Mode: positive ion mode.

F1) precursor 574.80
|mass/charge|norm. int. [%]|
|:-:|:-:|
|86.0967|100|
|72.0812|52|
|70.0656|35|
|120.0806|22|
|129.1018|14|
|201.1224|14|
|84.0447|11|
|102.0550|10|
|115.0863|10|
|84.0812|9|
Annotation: Fragments with one fitting formula: 120.0806 C8H10N+, 115.0863 C5H11N2O+, 102.0550 C4H8NO2+, 86.0967 C5H12N+, 84.0812 C5H10N+, 84.0447 C4H6NO+, 72.0812 C4H10N+, 70.0656 C4H8N+. Often a marker: 120.0806 (phenylalanine immonium), 86.0967 (leucine or isoleucine immonium), 70.0656 (proline immonium); isomers are possible. RT = 9.3 min

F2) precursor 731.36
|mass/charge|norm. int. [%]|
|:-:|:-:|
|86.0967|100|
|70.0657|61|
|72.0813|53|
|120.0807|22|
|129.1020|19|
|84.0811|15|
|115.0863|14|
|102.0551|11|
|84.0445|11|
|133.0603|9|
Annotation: Fragments with one fitting formula: 120.0807 C8H10N+, 115.0863 C5H11N2O+, 102.0551 C4H8NO2+, 86.0967 C5H12N+, 84.0811 C5H10N+, 84.0445 C4H6NO+, 72.0813 C4H10N+, 70.0657 C4H8N+. Often a marker: 120.0807 (phenylalanine immonium), 86.0967 (leucine or isoleucine immonium), 84.0811 (lysine or pipecolate immonium); isomers are possible. RT = 9.4 min

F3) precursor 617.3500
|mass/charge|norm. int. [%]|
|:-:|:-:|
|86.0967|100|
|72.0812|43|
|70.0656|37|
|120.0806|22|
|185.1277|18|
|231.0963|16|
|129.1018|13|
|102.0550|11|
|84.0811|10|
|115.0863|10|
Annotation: Fragments with one fitting formula: 120.0806 C8H10N+, 115.0863 C5H11N2O+, 102.0550 C4H8NO2+, 86.0967 C5H12N+, 84.0811 C5H10N+, 72.0812 C4H10N+, 70.0656 C4H8N+. Often a marker: 120.0806 (phenylalanine immonium), 86.0967 (leucine or isoleucine immonium), 70.0656 (proline immonium); isomers are possible. RT = 9.4 min

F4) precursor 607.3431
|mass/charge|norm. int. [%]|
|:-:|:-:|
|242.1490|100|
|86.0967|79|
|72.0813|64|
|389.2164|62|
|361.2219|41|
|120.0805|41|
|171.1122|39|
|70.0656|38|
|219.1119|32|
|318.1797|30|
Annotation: Fragments with one fitting formula: 120.0805 C8H10N+, 86.0967 C5H12N+, 72.0813 C4H10N+, 70.0656 C4H8N+. Often a marker: 120.0805 (phenylalanine immonium), 86.0967 (leucine or isoleucine immonium), 70.0656 (proline immonium); isomers are possible. RT = 9.4 min

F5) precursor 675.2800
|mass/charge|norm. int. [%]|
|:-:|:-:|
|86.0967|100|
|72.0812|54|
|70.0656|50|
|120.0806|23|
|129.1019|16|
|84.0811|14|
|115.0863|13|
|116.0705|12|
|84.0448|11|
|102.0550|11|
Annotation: Fragments with one fitting formula: 120.0806 C8H10N+, 116.0705 C5H10NO2+, 115.0863 C5H11N2O+, 102.0550 C4H8NO2+, 86.0967 C5H12N+, 84.0811 C5H10N+, 84.0448 C4H6NO+, 72.0812 C4H10N+, 70.0656 C4H8N+. Often a marker: 120.0806 (phenylalanine immonium), 86.0967 (leucine or isoleucine immonium), 70.0656 (proline immonium); isomers are possible. RT = 9.4 min

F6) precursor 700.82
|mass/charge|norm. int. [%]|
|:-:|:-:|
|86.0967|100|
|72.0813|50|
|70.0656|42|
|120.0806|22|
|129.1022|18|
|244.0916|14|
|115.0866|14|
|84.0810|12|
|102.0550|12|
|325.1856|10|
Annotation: Fragments with one fitting formula: 120.0806 C8H10N+, 115.0866 C5H11N2O+, 102.0550 C4H8NO2+, 86.0967 C5H12N+, 84.0810 C5H10N+, 72.0813 C4H10N+, 70.0656 C4H8N+. Often a marker: 120.0806 (phenylalanine immonium), 86.0967 (leucine or isoleucine immonium), 70.0656 (proline immonium); isomers are possible. RT = 9.4 min

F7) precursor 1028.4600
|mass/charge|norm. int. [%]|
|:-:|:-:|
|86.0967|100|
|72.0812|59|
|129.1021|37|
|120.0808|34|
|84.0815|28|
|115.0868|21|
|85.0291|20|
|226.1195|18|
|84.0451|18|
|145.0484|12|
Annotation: Fragments with one fitting formula: 120.0808 C8H10N+, 115.0868 C5H11N2O+, 86.0967 C5H12N+, 85.0291 C4H5O2+, 84.0815 C5H10N+, 84.0451 C4H6NO+, 72.0812 C4H10N+. Often a marker: 120.0808 (phenylalanine immonium), 86.0967 (leucine or isoleucine immonium), 84.0815 (lysine or pipecolate immonium); isomers are possible. RT = 9.4 min

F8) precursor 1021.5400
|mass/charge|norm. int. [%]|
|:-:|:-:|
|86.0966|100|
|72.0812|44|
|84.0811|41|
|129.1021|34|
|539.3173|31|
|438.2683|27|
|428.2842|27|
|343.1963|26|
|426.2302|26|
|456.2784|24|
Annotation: Fragments with one fitting formula: 86.0966 C5H12N+, 84.0811 C5H10N+, 72.0812 C4H10N+. Often a marker: 86.0966 (leucine or isoleucine immonium), 84.0811 (lysine or pipecolate immonium); isomers are possible. RT = 9.4 min

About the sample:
Species: Nostoc punctiforme
Instrument: Q Exactive
Preparation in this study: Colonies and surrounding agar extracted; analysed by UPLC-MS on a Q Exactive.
Strain: ATCC 29133 (PCC 73102)
Extract: agar surrounding colonies
Genotype: pks2 knockout
Title: Nostoc punctiforme ATCC 29133
Accession: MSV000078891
